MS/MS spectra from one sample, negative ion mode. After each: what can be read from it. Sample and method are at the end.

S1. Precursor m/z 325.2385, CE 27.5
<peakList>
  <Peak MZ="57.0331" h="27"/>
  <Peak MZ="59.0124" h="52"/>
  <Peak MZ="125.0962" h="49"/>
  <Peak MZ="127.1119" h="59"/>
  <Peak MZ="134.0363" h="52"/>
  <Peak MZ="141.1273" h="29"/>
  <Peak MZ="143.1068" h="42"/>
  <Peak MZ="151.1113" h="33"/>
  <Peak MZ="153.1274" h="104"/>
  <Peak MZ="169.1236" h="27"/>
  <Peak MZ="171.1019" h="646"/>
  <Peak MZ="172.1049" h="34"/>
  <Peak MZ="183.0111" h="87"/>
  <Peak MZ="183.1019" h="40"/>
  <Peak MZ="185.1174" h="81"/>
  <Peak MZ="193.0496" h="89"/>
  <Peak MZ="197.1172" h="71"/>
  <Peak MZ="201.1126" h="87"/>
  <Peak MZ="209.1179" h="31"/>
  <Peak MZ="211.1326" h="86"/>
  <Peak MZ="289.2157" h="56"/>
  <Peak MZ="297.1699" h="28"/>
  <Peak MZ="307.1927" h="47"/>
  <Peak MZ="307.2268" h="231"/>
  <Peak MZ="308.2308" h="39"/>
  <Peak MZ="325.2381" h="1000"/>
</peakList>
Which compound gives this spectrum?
C19H33O4-; most likely C19H34O4 as [M-H]-. No structure assigned.

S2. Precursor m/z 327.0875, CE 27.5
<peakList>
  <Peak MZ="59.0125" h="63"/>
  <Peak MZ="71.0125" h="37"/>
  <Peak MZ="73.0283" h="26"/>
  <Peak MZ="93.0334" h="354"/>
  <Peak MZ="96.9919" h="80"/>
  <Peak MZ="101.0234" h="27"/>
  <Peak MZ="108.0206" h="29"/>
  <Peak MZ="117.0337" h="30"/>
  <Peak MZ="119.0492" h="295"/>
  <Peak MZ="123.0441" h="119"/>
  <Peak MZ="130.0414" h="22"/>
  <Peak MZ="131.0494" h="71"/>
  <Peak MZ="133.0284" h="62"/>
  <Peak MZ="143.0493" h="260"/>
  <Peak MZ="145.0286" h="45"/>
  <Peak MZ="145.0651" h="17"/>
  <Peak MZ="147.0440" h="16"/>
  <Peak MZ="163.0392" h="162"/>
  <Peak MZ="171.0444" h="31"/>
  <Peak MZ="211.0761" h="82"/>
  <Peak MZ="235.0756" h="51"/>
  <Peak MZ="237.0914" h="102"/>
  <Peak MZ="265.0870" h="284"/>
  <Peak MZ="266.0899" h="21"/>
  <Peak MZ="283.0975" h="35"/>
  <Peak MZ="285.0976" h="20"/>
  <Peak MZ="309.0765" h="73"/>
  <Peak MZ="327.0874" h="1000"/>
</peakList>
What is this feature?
Losses from the precursor: H2O to 309.0765. Low-mass fragments fit 130.0414 C7H4N3-, 108.0206 C4H2N3O-.

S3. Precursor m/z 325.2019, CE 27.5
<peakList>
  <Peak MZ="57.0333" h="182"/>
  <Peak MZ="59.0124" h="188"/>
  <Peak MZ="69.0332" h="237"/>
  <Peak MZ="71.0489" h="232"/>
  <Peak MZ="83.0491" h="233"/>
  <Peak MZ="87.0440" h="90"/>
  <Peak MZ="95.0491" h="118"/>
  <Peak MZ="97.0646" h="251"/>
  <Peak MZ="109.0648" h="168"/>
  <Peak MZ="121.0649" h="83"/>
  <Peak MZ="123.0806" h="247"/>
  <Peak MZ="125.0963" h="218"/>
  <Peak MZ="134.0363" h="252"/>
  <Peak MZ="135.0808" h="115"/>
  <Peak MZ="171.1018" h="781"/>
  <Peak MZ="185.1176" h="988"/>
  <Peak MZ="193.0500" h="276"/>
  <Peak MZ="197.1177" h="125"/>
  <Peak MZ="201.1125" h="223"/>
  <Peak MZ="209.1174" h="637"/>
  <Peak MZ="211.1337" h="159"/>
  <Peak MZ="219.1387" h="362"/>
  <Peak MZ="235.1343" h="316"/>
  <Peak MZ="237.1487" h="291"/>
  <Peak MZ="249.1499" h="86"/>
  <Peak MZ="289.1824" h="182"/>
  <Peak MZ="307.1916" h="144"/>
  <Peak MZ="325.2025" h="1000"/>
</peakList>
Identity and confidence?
Losses from the precursor: H2O to 307.1916.

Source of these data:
Study organism: Indigofera bungeana
Mass spectrometer: Q Exactive
Study: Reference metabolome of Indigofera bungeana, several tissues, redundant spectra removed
